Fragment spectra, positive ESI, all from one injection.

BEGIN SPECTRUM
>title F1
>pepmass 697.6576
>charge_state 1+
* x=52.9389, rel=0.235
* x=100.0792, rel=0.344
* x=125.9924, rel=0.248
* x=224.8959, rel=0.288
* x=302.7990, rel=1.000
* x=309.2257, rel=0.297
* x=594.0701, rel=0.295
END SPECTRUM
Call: Ion formula C44H86N2NaO2+; adduct and structure open. Another ion of the same compound would help confirm this. Much of the strong signal is not assigned to this ion. Retention 7.3 min. Collision energy 30.

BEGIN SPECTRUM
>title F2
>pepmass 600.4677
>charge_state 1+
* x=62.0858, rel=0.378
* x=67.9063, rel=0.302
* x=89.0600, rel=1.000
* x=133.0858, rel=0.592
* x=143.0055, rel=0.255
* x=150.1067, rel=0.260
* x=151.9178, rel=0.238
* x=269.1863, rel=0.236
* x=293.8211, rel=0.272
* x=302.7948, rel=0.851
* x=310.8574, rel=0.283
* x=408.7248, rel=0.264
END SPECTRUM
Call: Ion formula C30H66NO10+; adduct and structure open. Much of the strong signal is not assigned to this ion. Retention 7.3 min. Collision energy 30.

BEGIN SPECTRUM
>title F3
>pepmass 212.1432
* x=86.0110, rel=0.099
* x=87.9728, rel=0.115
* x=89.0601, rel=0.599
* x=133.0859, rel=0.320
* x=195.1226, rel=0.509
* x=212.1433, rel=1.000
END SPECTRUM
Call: No formula scored well. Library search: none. The spectrum may be mixed. Retention 7.3 min. Collision energy 30.

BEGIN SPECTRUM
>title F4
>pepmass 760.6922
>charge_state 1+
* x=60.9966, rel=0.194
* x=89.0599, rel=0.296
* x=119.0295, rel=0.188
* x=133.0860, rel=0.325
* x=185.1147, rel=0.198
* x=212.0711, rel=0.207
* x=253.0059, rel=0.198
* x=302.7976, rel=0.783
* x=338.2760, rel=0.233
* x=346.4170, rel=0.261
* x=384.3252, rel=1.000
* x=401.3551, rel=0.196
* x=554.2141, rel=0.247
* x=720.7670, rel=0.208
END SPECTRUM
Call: No formula scored well. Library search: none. Retention 7.3 min. Collision energy 30.

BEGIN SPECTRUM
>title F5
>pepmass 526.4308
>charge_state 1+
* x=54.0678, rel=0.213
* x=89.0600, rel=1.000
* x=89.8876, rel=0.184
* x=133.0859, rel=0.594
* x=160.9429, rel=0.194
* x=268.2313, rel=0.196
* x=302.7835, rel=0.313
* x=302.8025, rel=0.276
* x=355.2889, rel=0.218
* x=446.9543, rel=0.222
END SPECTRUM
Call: Tentative composition C27H60NO8+. Much of the strong signal is not assigned to this ion. Retention 7.4 min. Collision energy 30.

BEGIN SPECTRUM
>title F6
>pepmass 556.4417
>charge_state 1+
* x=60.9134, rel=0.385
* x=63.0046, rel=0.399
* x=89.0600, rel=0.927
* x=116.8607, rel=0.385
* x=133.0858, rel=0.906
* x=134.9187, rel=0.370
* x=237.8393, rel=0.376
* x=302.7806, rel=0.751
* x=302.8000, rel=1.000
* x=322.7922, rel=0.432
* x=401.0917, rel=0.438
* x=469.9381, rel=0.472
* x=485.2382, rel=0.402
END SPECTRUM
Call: Tentative composition C28H62NO9+. Much of the strong signal is not assigned to this ion. Retention 7.5 min. Collision energy 30.

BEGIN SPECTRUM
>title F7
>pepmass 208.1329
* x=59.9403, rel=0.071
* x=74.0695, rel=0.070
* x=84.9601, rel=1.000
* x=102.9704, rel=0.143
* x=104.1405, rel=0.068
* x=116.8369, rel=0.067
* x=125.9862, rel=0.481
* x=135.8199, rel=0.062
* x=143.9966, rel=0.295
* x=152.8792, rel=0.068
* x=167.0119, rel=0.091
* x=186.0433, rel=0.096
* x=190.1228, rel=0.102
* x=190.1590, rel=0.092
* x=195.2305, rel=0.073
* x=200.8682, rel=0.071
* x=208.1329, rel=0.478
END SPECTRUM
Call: Tentative composition C12H18NO2+. This spectrum alone may not be enough to confirm it. Much of the strong signal is not assigned to this ion. The spectrum may be mixed. Retention 7.5 min. Collision energy 30.

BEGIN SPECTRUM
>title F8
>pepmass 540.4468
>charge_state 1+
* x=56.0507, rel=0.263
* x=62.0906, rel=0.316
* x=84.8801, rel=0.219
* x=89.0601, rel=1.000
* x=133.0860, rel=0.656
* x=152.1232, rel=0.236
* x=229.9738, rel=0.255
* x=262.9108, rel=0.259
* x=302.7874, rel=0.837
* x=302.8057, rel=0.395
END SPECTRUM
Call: No formula scored well. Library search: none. Retention 7.5 min. Collision energy 30.

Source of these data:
Mass spectrometer: Thermo Q Exactive HF-X Orbitrap
This injection: method: data-dependent MS2, positive mode; run type: pooled QC; material: Hep3B Cells; chromatography: Reversed phase; Thermo Accucore C30 (150 x 2.1mm,2.6um)
Dataset: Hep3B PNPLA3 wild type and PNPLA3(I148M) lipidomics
